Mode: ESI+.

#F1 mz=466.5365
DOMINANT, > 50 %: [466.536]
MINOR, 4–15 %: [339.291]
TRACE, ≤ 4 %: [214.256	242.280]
Ion formula probably C32H68N+. RT = 502 s

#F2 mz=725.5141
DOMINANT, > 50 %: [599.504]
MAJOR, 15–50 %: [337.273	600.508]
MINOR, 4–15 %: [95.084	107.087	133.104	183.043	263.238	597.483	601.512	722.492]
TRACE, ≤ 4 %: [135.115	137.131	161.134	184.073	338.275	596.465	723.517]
Likely formula C41H73O8P ([M+H]+, ion C41H74O8P+). (p = 0.96). RT = 508 s.
Peak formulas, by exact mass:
599.504 C39H67O4+
337.273 C21H37O3+
263.238 C18H31O+
Candidates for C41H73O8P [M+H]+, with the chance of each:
CCCCCC=CCC=CCCCCCCCC(=O)OCC(COP(=O)(O)OCC)OC(=O)CCCCCCCC=CCC=CCCCCC, p=0.30
CCC=CCC=CCC=CCCCCCCCCCC(=O)OC(COC(=O)CCCCCCCC=CCCCCCC)COP(=O)(O)OCC, p=0.09
something else, p=0.61

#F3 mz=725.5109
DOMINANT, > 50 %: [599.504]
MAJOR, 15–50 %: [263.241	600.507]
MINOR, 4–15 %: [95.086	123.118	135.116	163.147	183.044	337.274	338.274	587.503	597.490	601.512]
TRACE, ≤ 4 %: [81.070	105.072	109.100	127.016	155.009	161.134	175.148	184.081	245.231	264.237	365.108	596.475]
Likely formula C41H73O8P ([M+H]+, ion C41H74O8P+). (p = 0.97). RT = 518 s.
Peak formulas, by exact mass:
599.504 C39H67O4+
587.503 C38H67O4+
337.274 C21H37O3+
135.116 C10H15+
123.118 C9H15+
95.086 C7H11+
Candidates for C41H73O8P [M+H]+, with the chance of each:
CCCCCC=CCC=CCCCCCCCC(=O)OCC(COP(=O)(O)OCC)OC(=O)CCCCCCCC=CCC=CCCCCC, p=0.30
CCC=CCC=CCC=CCCCCCCCCCC(=O)OC(COC(=O)CCCCCCCC=CCCCCCC)COP(=O)(O)OCC, p=0.09
something else, p=0.61

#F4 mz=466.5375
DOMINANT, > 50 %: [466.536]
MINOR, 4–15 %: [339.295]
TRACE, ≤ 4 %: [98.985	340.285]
Ion formula probably C32H68N+. This scan alone may not settle the call. RT = 496 s

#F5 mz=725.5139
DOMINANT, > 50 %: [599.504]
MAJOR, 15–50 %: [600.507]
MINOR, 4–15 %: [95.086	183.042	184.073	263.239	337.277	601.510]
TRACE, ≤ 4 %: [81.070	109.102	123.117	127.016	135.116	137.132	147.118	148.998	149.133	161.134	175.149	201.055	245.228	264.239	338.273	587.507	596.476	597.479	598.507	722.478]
Likely formula C41H73O8P ([M+H]+, ion C41H74O8P+). (p = 0.97). RT = 555 s.
Peak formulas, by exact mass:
599.504 C39H67O4+
337.277 C21H37O3+
263.239 C18H31O+
183.042 C5H12O5P+
95.086 C7H11+
Candidates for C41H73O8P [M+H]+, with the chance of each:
CCCCCC=CCC=CCCCCCCCC(=O)OCC(COP(=O)(O)OCC)OC(=O)CCCCCCCC=CCC=CCCCCC, p=0.30
CCC=CCC=CCC=CCCCCCCCCCC(=O)OC(COC(=O)CCCCCCCC=CCCCCCC)COP(=O)(O)OCC, p=0.09
something else, p=0.61

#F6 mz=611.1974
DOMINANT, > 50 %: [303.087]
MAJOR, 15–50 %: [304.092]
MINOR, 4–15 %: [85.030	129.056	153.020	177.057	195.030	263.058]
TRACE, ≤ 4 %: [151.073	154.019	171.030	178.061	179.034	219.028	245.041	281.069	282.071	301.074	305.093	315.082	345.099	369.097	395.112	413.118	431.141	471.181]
Ion formula probably C28H35O15+. This scan alone may not settle the call. (p = 0.56). RT = 383 s.
Peak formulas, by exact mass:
303.087 C16H15O6+
195.030 C9H7O5+
129.056 C6H9O3+
Candidates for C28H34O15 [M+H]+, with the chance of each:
Hesperidin, COc1ccc(C2CC(=O)c3c(O)cc(OC4OC(COC5OC(C)C(O)C(O)C5O)C(O)C(O)C4O)cc3O2)cc1O, p=0.23
Neohesperidin, COc1ccc(C2CC(=O)c3c(O)cc(OC4OC(CO)C(O)C(O)C4OC4OC(C)C(O)C(O)C4O)cc3O2)cc1O, p=0.06
something else, p=0.71

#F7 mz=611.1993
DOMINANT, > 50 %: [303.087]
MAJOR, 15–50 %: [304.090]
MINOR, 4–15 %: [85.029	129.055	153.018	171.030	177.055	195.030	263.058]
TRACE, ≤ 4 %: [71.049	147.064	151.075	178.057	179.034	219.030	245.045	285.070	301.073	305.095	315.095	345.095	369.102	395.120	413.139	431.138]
[M+H]+ of C28H34O15; a weak lead is Hesperidin, COc1ccc(C2CC(=O)c3c(O)cc(OC4OC(COC5OC(C)C(O)C(O)C5O)C(O)C(O)C4O)cc3O2)cc1O or something close to it. (p = 0.52). RT = 387 s.
Peak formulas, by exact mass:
303.087 C16H15O6+
195.030 C9H7O5+
177.055 C10H9O3+
171.030 C7H7O5+
153.018 C7H5O4+
129.055 C6H9O3+
85.029 C4H5O2+
Candidates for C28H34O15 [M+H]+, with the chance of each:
Hesperidin, COc1ccc(C2CC(=O)c3c(O)cc(OC4OC(COC5OC(C)C(O)C(O)C5O)C(O)C(O)C4O)cc3O2)cc1O, p=0.52
Neohesperidin, COc1ccc(C2CC(=O)c3c(O)cc(OC4OC(CO)C(O)C(O)C4OC4OC(C)C(O)C(O)C4O)cc3O2)cc1O, p=0.15
something else, p=0.33

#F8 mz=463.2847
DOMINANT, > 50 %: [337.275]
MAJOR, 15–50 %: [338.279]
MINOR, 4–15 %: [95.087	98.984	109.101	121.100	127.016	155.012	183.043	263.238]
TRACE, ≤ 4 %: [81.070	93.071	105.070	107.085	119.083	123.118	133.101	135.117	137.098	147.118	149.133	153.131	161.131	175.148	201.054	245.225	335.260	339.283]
[M+H]+ of C23H43O7P; a weak lead is CCCCCC=CCC=CCCCCCCCC(=O)OCC(O)COP(=O)(O)OCC or something close to it. Likely class: Glycerophospholipids. (p = 0.53). RT = 448 s.
Peak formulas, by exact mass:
337.275 C21H37O3+
263.238 C18H31O+
183.043 C5H12O5P+
155.012 C3H8O5P+
127.016 C2H8O4P+
109.101 C8H13+
98.984 H4O4P+
Candidates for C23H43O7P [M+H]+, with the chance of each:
CCCCCC=CCC=CCCCCCCCC(=O)OCC(O)COP(=O)(O)OCC, p=0.41
CCCCCC=CCC=CCCCCCCCC(=O)OC(CO)COP(=O)(O)OCC (in silico), p=0.05
something else, p=0.54

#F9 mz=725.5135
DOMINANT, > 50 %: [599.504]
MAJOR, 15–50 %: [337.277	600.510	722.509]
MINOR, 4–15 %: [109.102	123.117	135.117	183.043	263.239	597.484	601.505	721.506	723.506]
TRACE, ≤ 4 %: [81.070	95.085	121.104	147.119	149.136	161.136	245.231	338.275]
Likely formula C41H73O8P ([M+H]+, ion C41H74O8P+). (p = 0.96). RT = 506 s.
Peak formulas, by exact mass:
599.504 C39H67O4+
337.277 C21H37O3+
263.239 C18H31O+
183.043 C5H12O5P+
135.117 C10H15+
123.117 C9H15+
109.102 C8H13+
Candidates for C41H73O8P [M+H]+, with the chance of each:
CCCCCC=CCC=CCCCCCCCC(=O)OCC(COP(=O)(O)OCC)OC(=O)CCCCCCCC=CCC=CCCCCC, p=0.30
CCC=CCC=CCC=CCCCCCCCCCC(=O)OC(COC(=O)CCCCCCCC=CCCCCCC)COP(=O)(O)OCC, p=0.09
something else, p=0.61

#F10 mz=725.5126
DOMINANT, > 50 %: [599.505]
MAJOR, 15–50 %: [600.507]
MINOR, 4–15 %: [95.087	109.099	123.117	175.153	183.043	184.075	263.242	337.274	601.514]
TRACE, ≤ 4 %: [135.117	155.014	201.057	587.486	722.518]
Likely formula C41H73O8P ([M+H]+, ion C41H74O8P+). (p = 0.96). RT = 503 s.
Peak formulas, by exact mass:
599.505 C39H67O4+
337.274 C21H37O3+
183.043 C5H12O5P+
123.117 C9H15+
Candidates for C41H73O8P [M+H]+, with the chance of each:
CCCCCC=CCC=CCCCCCCCC(=O)OCC(COP(=O)(O)OCC)OC(=O)CCCCCCCC=CCC=CCCCCC, p=0.30
CCC=CCC=CCC=CCCCCCCCCCC(=O)OC(COC(=O)CCCCCCCC=CCCCCCC)COP(=O)(O)OCC, p=0.09
something else, p=0.61

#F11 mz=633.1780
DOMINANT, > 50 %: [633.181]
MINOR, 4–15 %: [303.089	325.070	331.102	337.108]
[M+Na]+ of C28H34O15; a weak lead is Hesperidin, COc1ccc(C2CC(=O)c3c(O)cc(OC4OC(COC5OC(C)C(O)C(O)C5O)C(O)C(O)C4O)cc3O2)cc1O or something close to it. (p = 0.57). RT = 394 s.
Peak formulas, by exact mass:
633.181 C28H34NaO15+ (precursor)
337.108 C20H17O5+
Candidates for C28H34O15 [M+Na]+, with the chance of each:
Hesperidin, COc1ccc(C2CC(=O)c3c(O)cc(OC4OC(COC5OC(C)C(O)C(O)C5O)C(O)C(O)C4O)cc3O2)cc1O, p=0.44
something else, p=0.56

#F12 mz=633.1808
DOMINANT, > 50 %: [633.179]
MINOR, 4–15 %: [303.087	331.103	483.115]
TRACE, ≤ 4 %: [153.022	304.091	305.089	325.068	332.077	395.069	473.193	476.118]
Likely Neohesperidin, COc1ccc(C2CC(=O)c3c(O)cc(OC4OC(CO)C(O)C(O)C4OC4OC(C)C(O)C(O)C4O)cc3O2)cc1O or a close isomer (C28H34O15, [M+Na]+). (p = 0.84). RT = 402 s.
Peak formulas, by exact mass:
633.179 C28H34NaO15+ (precursor)
476.118 C19H24O14+•
332.077 C13H16O10+•
325.068 C16H14NaO6+
303.087 C16H15O6+
Candidates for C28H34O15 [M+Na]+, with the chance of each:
Neohesperidin, COc1ccc(C2CC(=O)c3c(O)cc(OC4OC(CO)C(O)C(O)C4OC4OC(C)C(O)C(O)C4O)cc3O2)cc1O, p=0.05
Hesperidin, COc1ccc(C2CC(=O)c3c(O)cc(OC4OC(COC5OC(C)C(O)C(O)C5O)C(O)C(O)C4O)cc3O2)cc1O, p=0.05
COc1cc(C2CC(=O)c3c(O)cc(OC4OC(CO)C(O)C(O)C4OC4OC(C)C(O)C(O)C4O)cc3O2)ccc1O, p=0.05
COc1ccc(C=CC(=O)c2c(O)cc(OC3OC(CO)C(O)C(O)C3OC3OC(C)C(O)C(O)C3O)cc2O)cc1O, p=0.05
Clematin, COc1cc(C2CC(=O)c3c(O)cc(OC4OC(COC5OC(C)C(O)C(O)C5O)C(O)C(O)C4O)cc3O2)ccc1O, p=0.04
something else, p=0.76

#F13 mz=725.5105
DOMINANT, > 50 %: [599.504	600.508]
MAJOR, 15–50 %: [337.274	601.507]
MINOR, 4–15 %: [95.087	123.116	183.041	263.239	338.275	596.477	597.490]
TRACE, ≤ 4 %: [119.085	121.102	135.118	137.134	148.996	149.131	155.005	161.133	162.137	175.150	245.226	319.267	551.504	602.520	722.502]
Likely formula C41H73O8P ([M+H]+, ion C41H74O8P+). (p = 0.98). RT = 522 s.
Peak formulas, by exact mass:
599.504 C39H67O4+
337.274 C21H37O3+
263.239 C18H31O+
123.116 C9H15+
Candidates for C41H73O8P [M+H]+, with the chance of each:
CCCCCC=CCC=CCCCCCCCC(=O)OCC(COP(=O)(O)OCC)OC(=O)CCCCCCCC=CCC=CCCCCC, p=0.30
CCC=CCC=CCC=CCCCCCCCCCC(=O)OC(COC(=O)CCCCCCCC=CCCCCCC)COP(=O)(O)OCC, p=0.09
something else, p=0.61

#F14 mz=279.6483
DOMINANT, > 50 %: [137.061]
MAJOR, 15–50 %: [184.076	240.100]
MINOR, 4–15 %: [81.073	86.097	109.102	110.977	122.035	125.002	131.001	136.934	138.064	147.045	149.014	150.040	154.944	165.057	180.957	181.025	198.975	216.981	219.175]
Reads as inorganic or metal-containing ion. This scan alone may not settle the call. (p = 0.62). RT = 404 s

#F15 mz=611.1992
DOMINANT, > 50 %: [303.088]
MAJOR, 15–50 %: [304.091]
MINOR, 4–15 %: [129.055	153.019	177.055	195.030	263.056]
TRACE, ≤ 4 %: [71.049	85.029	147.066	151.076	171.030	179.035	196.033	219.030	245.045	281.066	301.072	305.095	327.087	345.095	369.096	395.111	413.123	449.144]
[M+H]+ of C28H34O15; a weak lead is Hesperidin, COc1ccc(C2CC(=O)c3c(O)cc(OC4OC(COC5OC(C)C(O)C(O)C5O)C(O)C(O)C4O)cc3O2)cc1O or something close to it. Likely class: Flavonoids. (p = 0.52). RT = 401 s.
Peak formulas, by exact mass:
303.088 C16H15O6+
263.056 C13H11O6+
195.030 C9H7O5+
177.055 C10H9O3+
153.019 C7H5O4+
129.055 C6H9O3+
Candidates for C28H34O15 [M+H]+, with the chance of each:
Hesperidin, COc1ccc(C2CC(=O)c3c(O)cc(OC4OC(COC5OC(C)C(O)C(O)C5O)C(O)C(O)C4O)cc3O2)cc1O, p=0.52
Neohesperidin, COc1ccc(C2CC(=O)c3c(O)cc(OC4OC(CO)C(O)C(O)C4OC4OC(C)C(O)C(O)C4O)cc3O2)cc1O, p=0.15
something else, p=0.33

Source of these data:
Source given for the study: food metagenome
MS platform: maXis
Study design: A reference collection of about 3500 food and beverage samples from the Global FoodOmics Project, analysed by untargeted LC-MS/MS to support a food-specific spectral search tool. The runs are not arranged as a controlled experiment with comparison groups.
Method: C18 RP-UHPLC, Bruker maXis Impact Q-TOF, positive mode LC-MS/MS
Material: food and beverage
Extract: ethanol
Project: Global Foodomics dataset 3500
MassIVE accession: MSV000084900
